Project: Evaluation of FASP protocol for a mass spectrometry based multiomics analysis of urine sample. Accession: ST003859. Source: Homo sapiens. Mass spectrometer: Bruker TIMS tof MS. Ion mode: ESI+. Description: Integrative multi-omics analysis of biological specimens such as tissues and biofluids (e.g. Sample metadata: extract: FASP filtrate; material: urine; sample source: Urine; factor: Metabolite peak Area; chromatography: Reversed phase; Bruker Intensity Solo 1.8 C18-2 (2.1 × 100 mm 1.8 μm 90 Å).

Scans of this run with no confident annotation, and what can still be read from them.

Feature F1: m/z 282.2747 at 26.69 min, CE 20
strong (>30%): 45.033 [C2H5O+] 45.053 59.047 [C3H7O+] 69.070 [C5H9+] 83.084 [C6H11+] 135.115 [C10H15+]
medium (5-30%): 55.054 [C4H7+] 72.087 83.986 179.976
Annotation: Tentative composition C18H36NO+. This scan alone may not settle the call.

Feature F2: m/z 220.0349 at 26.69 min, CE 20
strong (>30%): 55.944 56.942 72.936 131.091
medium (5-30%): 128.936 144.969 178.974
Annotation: Reads as inorganic or metal-containing ion.

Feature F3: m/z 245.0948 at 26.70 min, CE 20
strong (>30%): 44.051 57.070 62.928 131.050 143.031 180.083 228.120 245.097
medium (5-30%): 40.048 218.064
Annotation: By mass alone: 57.070 C4H9+, 44.051 C2H6N+. The spectrum may be mixed.

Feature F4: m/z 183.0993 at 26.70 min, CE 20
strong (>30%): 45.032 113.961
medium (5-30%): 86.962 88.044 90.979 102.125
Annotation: Tentative composition C6H11N6O+. This scan alone may not settle the call. Much of the strong signal is not assigned to this ion.

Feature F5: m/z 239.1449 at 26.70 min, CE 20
strong (>30%): 45.033 [C2H5O+]
weak (<5%): 43.055 69.004 80.974 178.127 220.892
Annotation: C10H23O6+; most likely C10H22O6 as [M+H]+. No structure assigned. This scan alone may not settle the call.
Candidates for C10H22O6 [M+H]+, with the chance of each: 46% pentaethylene glycol, OCCOCCOCCOCCOCCO; 54% none of these

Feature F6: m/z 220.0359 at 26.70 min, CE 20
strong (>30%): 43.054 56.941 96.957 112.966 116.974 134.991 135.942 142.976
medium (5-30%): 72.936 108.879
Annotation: Reads as inorganic or metal-containing ion.

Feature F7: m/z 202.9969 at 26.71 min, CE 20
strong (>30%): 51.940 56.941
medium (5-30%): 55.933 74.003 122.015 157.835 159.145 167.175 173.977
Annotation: Reads as inorganic or metal-containing ion.

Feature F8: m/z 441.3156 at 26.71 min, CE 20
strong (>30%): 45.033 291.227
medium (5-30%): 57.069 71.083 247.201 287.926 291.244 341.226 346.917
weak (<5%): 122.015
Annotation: By mass alone: 71.083 C5H11+, 57.069 C4H9+, 45.033 C2H5O+.

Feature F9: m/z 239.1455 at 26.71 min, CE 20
strong (>30%): 45.033 [C2H5O+] 149.983
medium (5-30%): 45.053 55.934 73.028 [C3H5O2+] 89.058 [C4H9O2+] 116.951
weak (<5%): 104.133 104.885 208.857
Annotation: C10H23O6+; most likely C10H22O6 as [M+H]+. No structure assigned. This scan alone may not settle the call.
Candidates for C10H22O6 [M+H]+, with the chance of each: 46% pentaethylene glycol, OCCOCCOCCOCCOCCO; 54% none of these

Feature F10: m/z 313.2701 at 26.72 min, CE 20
strong (>30%): 57.032 [C3H5O+] 89.058 123.115 [C9H15+] 192.935 241.949
medium (5-30%): 111.074 169.852 176.917 202.038 225.185 [C14H25O2+]
Annotation: A weak lead: FA 18:1;O methyl ester, C19H36O3, [M+H]+. This scan alone may not settle the call.

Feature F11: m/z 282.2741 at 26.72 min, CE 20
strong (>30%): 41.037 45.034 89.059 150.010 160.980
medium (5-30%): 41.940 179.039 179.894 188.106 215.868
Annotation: Tentative composition C18H36NO+. This scan alone may not settle the call.

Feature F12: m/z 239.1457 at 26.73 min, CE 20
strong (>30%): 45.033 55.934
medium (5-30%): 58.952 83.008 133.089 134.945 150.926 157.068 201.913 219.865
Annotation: The ion is C10H23O6+. This scan alone may not settle the call. Much of the strong signal is not assigned to this ion.

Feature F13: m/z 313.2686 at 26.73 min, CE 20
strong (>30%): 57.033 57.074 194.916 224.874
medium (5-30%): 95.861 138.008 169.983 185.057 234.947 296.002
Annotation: Tentative composition C19H37O3+. This scan alone may not settle the call. Much of the strong signal is not assigned to this ion.

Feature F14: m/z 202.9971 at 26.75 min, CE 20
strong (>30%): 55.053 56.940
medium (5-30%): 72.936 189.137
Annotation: Reads as inorganic or metal-containing ion. This scan alone may not settle the call.

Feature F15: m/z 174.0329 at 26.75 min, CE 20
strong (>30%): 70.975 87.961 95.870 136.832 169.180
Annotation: Tentative composition C5H8N3O2S+. Much of the strong signal is not assigned to this ion.

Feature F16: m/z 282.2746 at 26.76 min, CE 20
strong (>30%): 41.038 [C3H5+] 45.034 [C2H5O+] 55.054 [C4H7+] 57.069 [C4H9+] 160.050 179.991 223.050 247.241 [C18H31+]
medium (5-30%): 82.061 154.963
Annotation: Tentative composition C18H36NO+. This scan alone may not settle the call.

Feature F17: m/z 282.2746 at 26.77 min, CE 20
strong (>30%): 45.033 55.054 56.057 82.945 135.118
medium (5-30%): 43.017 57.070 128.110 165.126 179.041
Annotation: Tentative composition C18H36NO+. This scan alone may not settle the call. Much of the strong signal is not assigned to this ion.

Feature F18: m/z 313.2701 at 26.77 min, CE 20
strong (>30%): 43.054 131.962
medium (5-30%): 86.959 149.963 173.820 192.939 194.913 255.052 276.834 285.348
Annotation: Tentative composition C19H37O3+. This scan alone may not settle the call. Much of the strong signal is not assigned to this ion.

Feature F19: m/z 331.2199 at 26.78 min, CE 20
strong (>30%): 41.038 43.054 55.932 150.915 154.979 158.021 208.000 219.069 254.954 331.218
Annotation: By mass alone: 43.054 C3H7+, 41.038 C3H5+.

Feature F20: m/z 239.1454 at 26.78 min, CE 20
strong (>30%): 45.033 [C2H5O+]
medium (5-30%): 55.054 [C4H7+] 55.933 73.063 [C4H9O+] 90.945 169.101 198.998
weak (<5%): 52.910 60.933 66.941
Annotation: [M+H]+ of C10H22O6, probably pentaethylene glycol, OCCOCCOCCOCCOCCO. Class: Organooxygen compounds. This scan alone may not settle the call.
Candidates for C10H22O6 [M+H]+, with the chance of each: 76% pentaethylene glycol, OCCOCCOCCOCCOCCO; 24% none of these

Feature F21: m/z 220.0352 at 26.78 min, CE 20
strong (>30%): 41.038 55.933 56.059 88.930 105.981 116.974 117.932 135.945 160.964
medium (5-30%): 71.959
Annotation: Reads as inorganic or metal-containing ion.

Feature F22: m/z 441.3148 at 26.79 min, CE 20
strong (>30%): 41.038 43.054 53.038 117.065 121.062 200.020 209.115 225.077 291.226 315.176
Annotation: By mass alone: 43.054 C3H7+, 41.038 C3H5+.

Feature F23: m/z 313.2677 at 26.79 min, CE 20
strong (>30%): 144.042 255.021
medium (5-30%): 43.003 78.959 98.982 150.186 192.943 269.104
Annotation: Tentative composition C19H37O3+. This scan alone may not settle the call. Much of the strong signal is not assigned to this ion.

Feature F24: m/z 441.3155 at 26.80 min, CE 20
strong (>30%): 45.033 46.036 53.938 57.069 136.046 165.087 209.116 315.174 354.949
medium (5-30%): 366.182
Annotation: By mass alone: 57.069 C4H9+, 45.033 C2H5O+.

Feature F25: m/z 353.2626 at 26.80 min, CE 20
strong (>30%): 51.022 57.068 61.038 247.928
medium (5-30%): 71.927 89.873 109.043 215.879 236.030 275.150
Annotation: Tentative composition C21H37O4+. This ion alone may not settle the call. Much of the strong signal is not assigned to this ion.

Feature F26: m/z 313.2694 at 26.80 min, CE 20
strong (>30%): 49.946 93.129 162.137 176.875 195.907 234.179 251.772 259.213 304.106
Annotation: Tentative composition C19H37O3+. This scan alone may not settle the call. Much of the strong signal is not assigned to this ion.

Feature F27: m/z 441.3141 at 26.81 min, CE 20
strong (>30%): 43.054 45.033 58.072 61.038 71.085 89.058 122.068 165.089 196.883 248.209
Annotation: By mass alone: 89.058 C4H9O2+, 71.085 C5H11+, 45.033 C2H5O+, 43.054 C3H7+. Possible markers: 89.058 (polyethylene glycol unit).

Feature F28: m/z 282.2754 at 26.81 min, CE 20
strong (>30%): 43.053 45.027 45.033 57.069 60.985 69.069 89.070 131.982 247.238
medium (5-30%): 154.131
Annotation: Tentative composition C18H36NO+. This scan alone may not settle the call. Much of the strong signal is not assigned to this ion.

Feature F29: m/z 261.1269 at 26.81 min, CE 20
strong (>30%): 43.052 [C3H7+] 57.070 [C4H9+] 201.976 261.128 [precursor]
medium (5-30%): 59.988 184.169 251.852
Annotation: [M+Na]+ of C10H22O6; best candidate, uncertain: pentaethylene glycol, OCCOCCOCCOCCOCCO. This ion alone may not settle the call.

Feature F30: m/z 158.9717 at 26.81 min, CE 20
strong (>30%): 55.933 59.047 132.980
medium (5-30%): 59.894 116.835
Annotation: Reads as inorganic or metal-containing ion.

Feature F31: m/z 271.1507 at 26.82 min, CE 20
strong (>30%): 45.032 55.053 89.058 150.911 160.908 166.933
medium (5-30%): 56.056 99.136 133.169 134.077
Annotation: By mass alone: 89.058 C4H9O2+, 55.053 C4H7+, 45.032 C2H5O+. Possible markers: 89.058 (polyethylene glycol unit).

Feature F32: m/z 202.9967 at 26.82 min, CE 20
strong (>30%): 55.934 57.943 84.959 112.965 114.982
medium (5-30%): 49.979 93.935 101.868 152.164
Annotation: Reads as inorganic or metal-containing ion.

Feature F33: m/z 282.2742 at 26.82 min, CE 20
strong (>30%): 45.033 [C2H5O+] 133.083
medium (5-30%): 57.071 [C4H9+] 154.061 176.808 178.054 238.218 [C15H28NO+] 263.788
Annotation: Tentative composition C18H36NO+. This scan alone may not settle the call.

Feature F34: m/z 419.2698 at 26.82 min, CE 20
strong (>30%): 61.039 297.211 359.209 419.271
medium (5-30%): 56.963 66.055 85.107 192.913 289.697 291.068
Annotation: Tentative composition C23H40NaO5+. This ion alone may not settle the call. Much of the strong signal is not assigned to this ion.
